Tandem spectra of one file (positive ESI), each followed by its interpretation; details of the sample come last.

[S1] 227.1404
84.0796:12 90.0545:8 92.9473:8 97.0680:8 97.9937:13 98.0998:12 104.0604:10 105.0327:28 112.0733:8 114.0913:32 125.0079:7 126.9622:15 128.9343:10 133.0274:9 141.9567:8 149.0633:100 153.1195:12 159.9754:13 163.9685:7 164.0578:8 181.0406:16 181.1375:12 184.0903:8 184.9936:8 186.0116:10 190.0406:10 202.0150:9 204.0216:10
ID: Ion formula probably C11H19N2O3+. A better scan would help confirm this. Some main peaks are unassigned, so the spectrum may be mixed. tR 136 s.

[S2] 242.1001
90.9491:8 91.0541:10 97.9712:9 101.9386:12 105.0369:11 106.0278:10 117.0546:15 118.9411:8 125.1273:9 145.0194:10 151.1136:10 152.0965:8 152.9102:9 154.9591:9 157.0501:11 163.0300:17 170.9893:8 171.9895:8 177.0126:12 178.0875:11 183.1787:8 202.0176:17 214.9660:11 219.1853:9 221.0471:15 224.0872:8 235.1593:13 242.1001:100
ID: The ion is C9H17NNaO5+. This ion alone may not settle the call. tR 136 s.

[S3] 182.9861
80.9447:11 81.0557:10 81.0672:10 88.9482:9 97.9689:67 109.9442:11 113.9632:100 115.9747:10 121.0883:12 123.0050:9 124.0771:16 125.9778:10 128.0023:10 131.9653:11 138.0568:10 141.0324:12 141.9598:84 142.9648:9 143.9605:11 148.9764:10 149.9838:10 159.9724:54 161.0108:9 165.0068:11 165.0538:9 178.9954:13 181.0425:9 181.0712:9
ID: Reads as inorganic or metal-containing ion. tR 136 s.

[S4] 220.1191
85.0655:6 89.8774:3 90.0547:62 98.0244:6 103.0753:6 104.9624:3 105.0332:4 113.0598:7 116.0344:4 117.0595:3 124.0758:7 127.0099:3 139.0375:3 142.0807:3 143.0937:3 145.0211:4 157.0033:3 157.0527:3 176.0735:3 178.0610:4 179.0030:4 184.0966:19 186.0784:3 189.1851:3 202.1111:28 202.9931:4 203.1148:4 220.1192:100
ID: [M+H]+ of C9H17NO5; best candidate, uncertain: pantothenic acid, CC(C)(CO)C(O)C(=O)NCCC(=O)O. tR 137 s.
Possible structures for C9H17NO5 [M+H]+ (probability): pantothenic acid, CC(C)(CO)C(O)C(=O)NCCC(=O)O, p=0.56 | something else, p=0.44
Peak formulas, by exact mass: 85.0655: C5H9O+ | 90.0547: C3H8NO2+ | 98.0244: C4H4NO2+ | 103.0753: C5H11O2+ | 105.0332: C7H5O+ | 113.0598: C6H9O2+ | 116.0344: C4H6NO3+ | 124.0758: C7H10NO+ loss of C2H8O4 | 184.0966: C9H14NO3+ loss of 2 H2O | 220.1192: precursor

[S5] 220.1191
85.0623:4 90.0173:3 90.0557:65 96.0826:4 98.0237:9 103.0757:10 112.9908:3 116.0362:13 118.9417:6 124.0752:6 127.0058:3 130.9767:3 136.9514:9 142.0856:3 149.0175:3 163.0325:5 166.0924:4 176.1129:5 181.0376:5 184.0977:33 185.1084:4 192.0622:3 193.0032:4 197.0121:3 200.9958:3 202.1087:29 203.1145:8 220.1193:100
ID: [M+H]+ of C9H17NO5; best candidate, uncertain: pantothenic acid, CC(C)(CO)C(O)C(=O)NCCC(=O)O. A better scan would help confirm this. tR 138 s.
Possible structures for C9H17NO5 [M+H]+ (probability): pantothenic acid, CC(C)(CO)C(O)C(=O)NCCC(=O)O, p=0.52 | something else, p=0.48
Peak formulas, by exact mass: 90.0557: C3H8NO2+ | 98.0237: C4H4NO2+ | 103.0757: C5H11O2+ | 124.0752: C7H10NO+ loss of C2H8O4 | 184.0977: C9H14NO3+ loss of 2 H2O | 202.1087: C9H16NO4+ loss of H2O | 220.1193: precursor

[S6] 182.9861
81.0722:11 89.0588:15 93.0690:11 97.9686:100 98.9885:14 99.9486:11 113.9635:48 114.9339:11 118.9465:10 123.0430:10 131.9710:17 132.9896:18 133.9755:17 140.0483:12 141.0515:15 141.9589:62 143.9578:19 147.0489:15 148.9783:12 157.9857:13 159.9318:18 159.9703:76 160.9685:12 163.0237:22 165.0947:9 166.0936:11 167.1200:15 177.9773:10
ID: Reads as inorganic or metal-containing ion. A better scan would help confirm this. tR 138 s.

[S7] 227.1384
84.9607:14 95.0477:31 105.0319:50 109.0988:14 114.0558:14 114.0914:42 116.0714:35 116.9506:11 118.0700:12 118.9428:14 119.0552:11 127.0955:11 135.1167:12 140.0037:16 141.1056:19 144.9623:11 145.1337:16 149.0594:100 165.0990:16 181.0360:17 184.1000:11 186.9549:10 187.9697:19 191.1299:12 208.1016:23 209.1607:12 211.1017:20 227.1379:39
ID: Ion formula probably C11H19N2O3+. A better scan would help confirm this. Some main peaks are unassigned, so the spectrum may be mixed. tR 138 s.

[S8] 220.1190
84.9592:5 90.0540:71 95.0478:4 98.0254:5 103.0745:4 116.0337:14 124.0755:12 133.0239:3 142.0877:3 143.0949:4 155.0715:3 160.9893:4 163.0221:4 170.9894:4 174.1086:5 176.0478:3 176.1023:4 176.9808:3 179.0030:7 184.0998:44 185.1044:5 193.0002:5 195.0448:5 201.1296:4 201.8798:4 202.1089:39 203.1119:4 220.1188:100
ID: The ion is C9H18NO5+. A better scan would help confirm this. tR 139 s.

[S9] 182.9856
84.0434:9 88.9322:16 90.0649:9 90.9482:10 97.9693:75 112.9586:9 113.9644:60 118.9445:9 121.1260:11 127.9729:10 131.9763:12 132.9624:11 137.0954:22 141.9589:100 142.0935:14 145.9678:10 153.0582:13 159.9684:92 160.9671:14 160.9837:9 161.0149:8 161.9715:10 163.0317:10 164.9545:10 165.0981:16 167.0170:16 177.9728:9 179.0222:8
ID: Reads as inorganic or metal-containing ion. tR 139 s.

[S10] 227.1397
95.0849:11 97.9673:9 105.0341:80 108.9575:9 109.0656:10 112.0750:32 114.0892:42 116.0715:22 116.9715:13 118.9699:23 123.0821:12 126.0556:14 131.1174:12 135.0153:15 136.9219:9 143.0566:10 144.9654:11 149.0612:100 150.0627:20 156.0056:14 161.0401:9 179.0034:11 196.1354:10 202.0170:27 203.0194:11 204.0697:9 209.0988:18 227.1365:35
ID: Ion formula probably C11H19N2O3+. Some main peaks are unassigned, so the spectrum may be mixed. tR 139 s.

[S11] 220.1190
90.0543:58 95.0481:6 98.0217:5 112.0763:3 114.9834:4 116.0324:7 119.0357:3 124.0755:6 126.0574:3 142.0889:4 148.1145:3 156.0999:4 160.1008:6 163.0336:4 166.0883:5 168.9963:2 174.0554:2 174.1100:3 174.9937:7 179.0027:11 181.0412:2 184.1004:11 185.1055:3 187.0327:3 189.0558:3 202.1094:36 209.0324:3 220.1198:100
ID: The ion is C9H18NO5+. A better scan would help confirm this. tR 140 s.

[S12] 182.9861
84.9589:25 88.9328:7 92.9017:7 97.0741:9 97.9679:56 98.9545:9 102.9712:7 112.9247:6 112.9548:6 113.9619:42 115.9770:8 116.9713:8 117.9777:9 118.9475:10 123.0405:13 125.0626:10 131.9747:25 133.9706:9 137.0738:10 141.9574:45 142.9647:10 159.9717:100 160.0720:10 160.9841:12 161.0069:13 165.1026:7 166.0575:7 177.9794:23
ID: Reads as inorganic or metal-containing ion. tR 140 s.

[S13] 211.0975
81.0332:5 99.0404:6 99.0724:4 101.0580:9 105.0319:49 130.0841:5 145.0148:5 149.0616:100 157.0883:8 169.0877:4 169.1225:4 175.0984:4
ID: Ion formula probably C11H15O4+. Some main peaks are unassigned, so the spectrum may be mixed. tR 142 s.

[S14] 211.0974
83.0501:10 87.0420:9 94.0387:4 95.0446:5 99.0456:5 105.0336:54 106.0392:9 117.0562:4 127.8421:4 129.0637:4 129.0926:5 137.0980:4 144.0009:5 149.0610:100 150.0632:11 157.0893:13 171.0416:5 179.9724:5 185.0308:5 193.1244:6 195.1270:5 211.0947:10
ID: Ion C11H15O4+, likely [M+H]+ of C11H14O4; structure open. A better scan would help confirm this. tR 143 s.
Possible structures for C11H14O4 [M+H]+ (probability): 2-(2-Hydroxyethoxy)ethyl benzoate, O=C(OCCOCCO)c1ccccc1, p=0.35 | 2-(methoxymethoxy)ethyl benzoate, COCOCCOC(=O)c1ccccc1, p=0.20 | something else, p=0.45
Peak formulas, by exact mass: 83.0501: C5H7O+ | 105.0336: C7H5O+ | 149.0610: C9H9O2+ loss of C2H6O2 | 211.0947: precursor

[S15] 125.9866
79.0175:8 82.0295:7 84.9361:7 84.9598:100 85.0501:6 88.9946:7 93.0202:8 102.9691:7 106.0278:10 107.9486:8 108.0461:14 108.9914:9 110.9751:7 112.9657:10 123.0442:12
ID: Reads as inorganic or metal-containing ion. A better scan would help confirm this. tR 143 s.

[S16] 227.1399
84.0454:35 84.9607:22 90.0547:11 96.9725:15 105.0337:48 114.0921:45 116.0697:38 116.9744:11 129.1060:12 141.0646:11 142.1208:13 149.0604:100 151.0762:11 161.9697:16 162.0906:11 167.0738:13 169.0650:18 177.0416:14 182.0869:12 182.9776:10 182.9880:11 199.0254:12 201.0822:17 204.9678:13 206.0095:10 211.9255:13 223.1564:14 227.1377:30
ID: Ion C11H19N2O3+, likely [M+H]+ of C11H18N2O3; structure open. tR 143 s.

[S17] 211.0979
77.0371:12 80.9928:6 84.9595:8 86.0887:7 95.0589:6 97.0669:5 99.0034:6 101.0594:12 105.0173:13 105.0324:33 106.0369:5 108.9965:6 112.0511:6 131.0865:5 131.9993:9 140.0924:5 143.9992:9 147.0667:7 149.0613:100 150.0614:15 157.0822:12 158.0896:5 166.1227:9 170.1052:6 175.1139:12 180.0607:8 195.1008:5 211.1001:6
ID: The ion is C11H15O4+. A better scan would help confirm this. Some main peaks are unassigned, so the spectrum may be mixed. tR 144 s.

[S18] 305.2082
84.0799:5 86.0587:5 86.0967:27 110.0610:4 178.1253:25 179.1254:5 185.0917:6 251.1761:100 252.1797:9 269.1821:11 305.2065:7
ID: Losses from the precursor: 3 H2O to 251.1761. Low-mass fragments fit 86.0967 C5H12N+. Commonly read as 86.0967 (leucine or isoleucine immonium), though other structures fit. Candidate ion formulas, none certain: C14H29N2O5+ 0.09. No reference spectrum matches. tR 145 s.

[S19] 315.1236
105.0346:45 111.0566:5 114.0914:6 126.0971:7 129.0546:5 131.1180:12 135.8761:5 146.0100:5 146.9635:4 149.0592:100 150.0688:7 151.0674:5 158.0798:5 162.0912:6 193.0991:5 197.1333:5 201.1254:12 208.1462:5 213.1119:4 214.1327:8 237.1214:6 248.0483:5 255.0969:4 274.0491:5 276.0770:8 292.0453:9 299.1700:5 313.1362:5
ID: The ion is C18H19O5+. tR 145 s.

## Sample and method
Organism: Homo sapiens
MS platform: maXis
Extract: ethanol extraction
Material: stool
Clinical group: rotavirus vaccine non-responder
Recent antibiotic use: <1 month
Title: CMI - UVA Fecal Metabolomics 10.11.2018
Repository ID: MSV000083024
